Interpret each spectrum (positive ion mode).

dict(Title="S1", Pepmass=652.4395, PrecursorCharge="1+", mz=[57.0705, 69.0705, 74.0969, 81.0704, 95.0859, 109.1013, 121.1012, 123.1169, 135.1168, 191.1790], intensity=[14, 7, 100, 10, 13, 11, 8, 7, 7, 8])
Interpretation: Small ions: 109.1013 C8H13+, 95.0859 C7H11+, 81.0704 C6H9+, 74.0969 C4H12N+. Candidate ion formulas, none certain: C34H63NNaO9+ (71% of fragment height); C36H62NO9+ (71% of fragment height). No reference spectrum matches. Observed at 10.8 min.

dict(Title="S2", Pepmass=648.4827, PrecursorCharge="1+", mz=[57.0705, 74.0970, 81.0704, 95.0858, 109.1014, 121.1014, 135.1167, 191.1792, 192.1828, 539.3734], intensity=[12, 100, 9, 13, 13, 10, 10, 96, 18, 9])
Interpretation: Small ions: 109.1014 C8H13+, 95.0858 C7H11+, 81.0704 C6H9+. No confident formula. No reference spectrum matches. Observed at 10.8 min.

dict(Title="S3", Pepmass=512.4669, PrecursorCharge="1+", mz=[57.0705, 74.0969, 89.0601, 95.0860, 133.0859, 159.1163, 395.3669, 412.3930, 413.3947, 454.4044], intensity=[14, 100, 31, 6, 18, 8, 7, 24, 7, 22], ion=["C4H9+", "C4H12N+", "", "C7H11+", "", "", "C29H47+", "C29H50N+", "", ""])
Interpretation: Best ion formula, uncertain: C31H62NO4+. Observed at 10.8 min.

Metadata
Source given for the study: environmental samples
Mass spectrometer: Q Exactive HF
Preparation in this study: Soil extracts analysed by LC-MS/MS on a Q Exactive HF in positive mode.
Method: positive mode LC-MS/MS, Q Exactive HF
Material: forest soil
Setting: forest
Data set: Tuebingen Forest Soil Meta-Metabolome
Tags: Soil, Meta-Metabolome
